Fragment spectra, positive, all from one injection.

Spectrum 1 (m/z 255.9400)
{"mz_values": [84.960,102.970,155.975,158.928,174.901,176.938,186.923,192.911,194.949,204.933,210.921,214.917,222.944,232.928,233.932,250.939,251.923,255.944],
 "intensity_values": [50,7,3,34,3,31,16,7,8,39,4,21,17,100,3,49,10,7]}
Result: Likely inorganic or metal-containing ion. RT 7.8 min.

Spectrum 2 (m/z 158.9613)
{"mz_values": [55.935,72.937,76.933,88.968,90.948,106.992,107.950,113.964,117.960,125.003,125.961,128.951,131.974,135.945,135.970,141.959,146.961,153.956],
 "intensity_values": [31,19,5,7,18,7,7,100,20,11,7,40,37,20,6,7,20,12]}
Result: Likely inorganic or metal-containing ion. RT 7.8 min.

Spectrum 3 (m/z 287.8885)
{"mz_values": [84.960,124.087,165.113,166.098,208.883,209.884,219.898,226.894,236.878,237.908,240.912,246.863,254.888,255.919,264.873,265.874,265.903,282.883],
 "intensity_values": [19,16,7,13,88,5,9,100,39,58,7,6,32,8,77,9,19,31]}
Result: Likely inorganic or metal-containing ion. RT 7.8 min.

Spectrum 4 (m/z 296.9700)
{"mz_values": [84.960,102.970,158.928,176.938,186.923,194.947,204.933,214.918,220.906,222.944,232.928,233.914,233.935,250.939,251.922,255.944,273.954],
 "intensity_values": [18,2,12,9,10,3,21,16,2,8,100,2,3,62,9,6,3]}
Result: Likely inorganic or metal-containing ion. RT 7.8 min.

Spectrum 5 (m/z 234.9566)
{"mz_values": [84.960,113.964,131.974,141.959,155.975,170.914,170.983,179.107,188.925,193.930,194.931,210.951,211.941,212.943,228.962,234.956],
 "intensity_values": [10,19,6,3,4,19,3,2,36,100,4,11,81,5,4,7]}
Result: Likely inorganic or metal-containing ion. RT 7.8 min.

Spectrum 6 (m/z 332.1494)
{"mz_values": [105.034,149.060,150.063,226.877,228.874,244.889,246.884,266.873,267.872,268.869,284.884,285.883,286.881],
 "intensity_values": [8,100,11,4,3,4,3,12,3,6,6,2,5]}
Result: [M+NH4]+ of C18H18O5; a weak lead is Diethylene glycol dibenzoate, O=C(OCCOCCOC(=O)c1ccccc1)c1ccccc1 or something close to it. Another ion of the same compound would help confirm this. RT 7.8 min.
Annotated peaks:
105.034 C7H5O+
149.060 C9H9O2+

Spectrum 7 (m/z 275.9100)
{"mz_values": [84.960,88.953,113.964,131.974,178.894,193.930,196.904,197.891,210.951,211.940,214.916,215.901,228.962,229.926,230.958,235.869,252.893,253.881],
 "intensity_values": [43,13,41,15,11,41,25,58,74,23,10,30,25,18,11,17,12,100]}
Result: Likely inorganic or metal-containing ion. RT 7.8 min.

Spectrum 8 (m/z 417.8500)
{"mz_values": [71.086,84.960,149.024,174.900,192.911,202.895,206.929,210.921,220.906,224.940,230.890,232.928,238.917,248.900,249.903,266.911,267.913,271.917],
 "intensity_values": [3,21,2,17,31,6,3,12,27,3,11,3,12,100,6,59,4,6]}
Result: Likely inorganic or metal-containing ion. RT 7.8 min.

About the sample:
Source: Homo sapiens
MS platform: Q Exactive
Run details: extract: ethanol-water (9:1); material: arm skin swab; method: C18 reverse phase, positive ESI, Q Exactive; time: day 6
Tags: SEED, untargeted metabolomics, fecal
